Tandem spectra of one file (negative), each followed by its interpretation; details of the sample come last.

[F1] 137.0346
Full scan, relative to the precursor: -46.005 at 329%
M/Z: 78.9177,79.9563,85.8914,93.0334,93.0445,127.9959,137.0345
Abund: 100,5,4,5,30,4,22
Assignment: Precursor loses CO2 to 93.0445. Low-mass fragments fit 93.0445 C5H5N2-. It comes off at 572 s. Collision energy 35.

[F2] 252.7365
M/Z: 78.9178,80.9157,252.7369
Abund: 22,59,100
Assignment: Likely inorganic or metal-containing ion. It comes off at 588 s. Collision energy 35.

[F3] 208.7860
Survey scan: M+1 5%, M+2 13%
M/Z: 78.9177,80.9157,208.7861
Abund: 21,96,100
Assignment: Likely inorganic or metal-containing ion. It comes off at 593 s. Collision energy 35.

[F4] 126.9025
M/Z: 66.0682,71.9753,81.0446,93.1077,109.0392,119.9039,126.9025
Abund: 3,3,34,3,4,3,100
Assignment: No annotation. The spectrum may be mixed. It comes off at 624 s. Collision energy 35.

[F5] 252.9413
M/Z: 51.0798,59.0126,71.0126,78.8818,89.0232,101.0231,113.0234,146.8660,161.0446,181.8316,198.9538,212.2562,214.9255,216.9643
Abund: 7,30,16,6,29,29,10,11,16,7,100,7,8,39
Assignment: No confident match or formula. It comes off at 652 s. Collision energy 35.

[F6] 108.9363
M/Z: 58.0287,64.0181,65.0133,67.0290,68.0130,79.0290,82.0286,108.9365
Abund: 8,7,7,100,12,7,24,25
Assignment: No annotation. It comes off at 663 s. Collision energy 35.

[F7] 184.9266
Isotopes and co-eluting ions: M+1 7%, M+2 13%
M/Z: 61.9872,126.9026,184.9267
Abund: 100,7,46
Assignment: Likely inorganic or metal-containing ion. It comes off at 667 s. Collision energy 35.

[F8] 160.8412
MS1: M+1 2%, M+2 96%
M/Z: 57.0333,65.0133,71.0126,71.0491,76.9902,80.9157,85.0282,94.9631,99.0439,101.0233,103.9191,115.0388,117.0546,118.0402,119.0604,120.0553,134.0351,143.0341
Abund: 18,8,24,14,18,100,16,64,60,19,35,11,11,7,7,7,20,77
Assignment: No confident match or formula. It comes off at 725 s. Collision energy 35.

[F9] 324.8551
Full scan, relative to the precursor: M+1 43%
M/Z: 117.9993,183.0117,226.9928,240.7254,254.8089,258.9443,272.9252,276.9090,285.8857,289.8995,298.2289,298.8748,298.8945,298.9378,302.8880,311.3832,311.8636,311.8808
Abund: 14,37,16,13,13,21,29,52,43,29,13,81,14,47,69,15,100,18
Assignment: Likely inorganic or metal-containing ion. It comes off at 727 s. Collision energy 35.

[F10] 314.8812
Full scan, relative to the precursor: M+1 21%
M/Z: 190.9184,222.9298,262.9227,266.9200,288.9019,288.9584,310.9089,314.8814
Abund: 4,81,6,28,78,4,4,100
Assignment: Likely inorganic or metal-containing ion. It comes off at 727 s. Collision energy 35.

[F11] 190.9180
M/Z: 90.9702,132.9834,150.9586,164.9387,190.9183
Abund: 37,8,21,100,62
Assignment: Likely inorganic or metal-containing ion. It comes off at 731 s. Collision energy 35.

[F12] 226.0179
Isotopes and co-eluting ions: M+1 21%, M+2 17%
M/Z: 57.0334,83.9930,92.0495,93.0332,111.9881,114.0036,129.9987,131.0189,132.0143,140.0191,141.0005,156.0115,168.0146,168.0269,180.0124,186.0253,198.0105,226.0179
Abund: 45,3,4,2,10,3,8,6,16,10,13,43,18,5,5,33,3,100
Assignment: Low-mass fragments fit 92.0495 C6H6N-, 57.0334 C3H5O-. It comes off at 745 s. Collision energy 35.

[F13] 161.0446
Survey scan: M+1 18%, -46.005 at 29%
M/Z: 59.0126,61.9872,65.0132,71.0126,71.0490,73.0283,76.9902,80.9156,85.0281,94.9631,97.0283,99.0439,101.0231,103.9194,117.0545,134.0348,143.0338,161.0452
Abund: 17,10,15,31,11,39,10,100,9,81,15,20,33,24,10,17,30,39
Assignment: The ion is C6H9O5-. It comes off at 767 s. Collision energy 35.

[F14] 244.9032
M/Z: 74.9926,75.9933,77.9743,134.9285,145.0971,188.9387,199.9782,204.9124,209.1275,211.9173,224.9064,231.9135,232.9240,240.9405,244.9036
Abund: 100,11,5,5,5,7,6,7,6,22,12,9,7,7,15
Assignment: Likely inorganic or metal-containing ion. It comes off at 778 s. Collision energy 35.

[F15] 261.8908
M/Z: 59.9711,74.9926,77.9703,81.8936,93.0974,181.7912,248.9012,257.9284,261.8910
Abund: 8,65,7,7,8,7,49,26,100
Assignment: Likely inorganic or metal-containing ion. It comes off at 786 s. Collision energy 35.

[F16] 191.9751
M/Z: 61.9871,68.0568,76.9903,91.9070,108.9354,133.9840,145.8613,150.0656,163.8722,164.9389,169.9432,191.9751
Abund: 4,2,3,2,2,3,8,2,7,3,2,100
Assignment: Likely inorganic or metal-containing ion. It comes off at 791 s. Collision energy 35.

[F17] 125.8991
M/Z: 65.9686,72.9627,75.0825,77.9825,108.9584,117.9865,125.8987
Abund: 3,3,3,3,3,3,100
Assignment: Likely inorganic or metal-containing ion. It comes off at 795 s. Collision energy 35.

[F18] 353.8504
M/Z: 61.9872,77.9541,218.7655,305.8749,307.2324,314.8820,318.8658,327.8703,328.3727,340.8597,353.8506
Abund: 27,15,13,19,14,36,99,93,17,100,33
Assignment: Likely inorganic or metal-containing ion. It comes off at 797 s. Collision energy 35.

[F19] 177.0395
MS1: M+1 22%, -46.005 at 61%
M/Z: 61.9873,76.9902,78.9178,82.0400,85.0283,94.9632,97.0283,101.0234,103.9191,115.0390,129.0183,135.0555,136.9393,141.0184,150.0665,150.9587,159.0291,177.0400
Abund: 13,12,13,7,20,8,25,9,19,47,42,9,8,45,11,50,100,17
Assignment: Low-mass fragments fit 129.0183 C5H5O4-, 115.0390 C5H7O3-, 101.0234 C4H5O3-, 97.0283 C5H5O2-, 85.0283 C4H5O2-, 82.0400 C3H4N3-. It comes off at 799 s. Collision energy 35.

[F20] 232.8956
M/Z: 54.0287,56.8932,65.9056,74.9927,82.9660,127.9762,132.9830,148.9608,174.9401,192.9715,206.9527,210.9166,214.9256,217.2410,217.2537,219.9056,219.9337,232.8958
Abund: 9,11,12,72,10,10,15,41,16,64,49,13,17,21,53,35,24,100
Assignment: Likely inorganic or metal-containing ion. It comes off at 801 s. Collision energy 35.

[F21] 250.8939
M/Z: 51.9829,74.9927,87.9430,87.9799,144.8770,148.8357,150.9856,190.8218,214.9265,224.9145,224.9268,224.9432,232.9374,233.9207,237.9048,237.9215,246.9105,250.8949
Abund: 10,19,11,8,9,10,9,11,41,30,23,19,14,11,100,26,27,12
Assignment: Likely inorganic or metal-containing ion. It comes off at 801 s. Collision energy 35.

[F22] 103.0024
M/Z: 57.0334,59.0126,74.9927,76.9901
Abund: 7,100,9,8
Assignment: Precursor loses CO2 to 59.0126. Low-mass fragments fit 59.0126 C2H3O2-. It comes off at 805 s. Collision energy 35.

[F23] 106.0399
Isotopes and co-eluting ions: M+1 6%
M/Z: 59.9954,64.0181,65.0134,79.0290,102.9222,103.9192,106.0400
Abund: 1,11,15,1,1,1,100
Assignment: Low-mass fragments fit 79.0290 C4H3N2-, 64.0181 C4H2N-. It comes off at 810 s. Collision energy 35.

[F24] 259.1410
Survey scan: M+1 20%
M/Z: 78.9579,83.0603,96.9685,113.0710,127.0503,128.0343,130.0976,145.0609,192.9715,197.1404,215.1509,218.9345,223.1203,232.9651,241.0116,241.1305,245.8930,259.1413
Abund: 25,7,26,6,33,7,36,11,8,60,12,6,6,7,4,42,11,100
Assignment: Precursor loses C5H7NO3 to 130.0976. Low-mass fragments fit 145.0609 C5H9N2O3-, 130.0976 C5H12N3O-, 128.0343 C5H6NO3-, 127.0503 C5H7N2O2-, 113.0710 C5H9N2O-, 83.0603 C4H7N2-. It comes off at 816 s. Collision energy 35.

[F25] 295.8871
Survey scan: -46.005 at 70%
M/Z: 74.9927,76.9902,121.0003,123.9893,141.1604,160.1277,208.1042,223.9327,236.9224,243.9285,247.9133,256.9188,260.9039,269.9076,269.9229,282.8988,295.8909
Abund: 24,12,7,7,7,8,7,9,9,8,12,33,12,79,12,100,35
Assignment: Likely inorganic or metal-containing ion. It comes off at 827 s. Collision energy 35.

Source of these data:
Mass spectrometer: Q Exactive
Sample metadata: method: HILIC negative mode DDA; dose: 90 nM; material: marine particulate matter on filter; latitude and longitude as deposited: 48.15 N, 123.01 W; time: 6 hours; setting: Puget Sound seawater, 8 m depth, summer; treatment: 13C7,15N-labelled homarine
Dataset: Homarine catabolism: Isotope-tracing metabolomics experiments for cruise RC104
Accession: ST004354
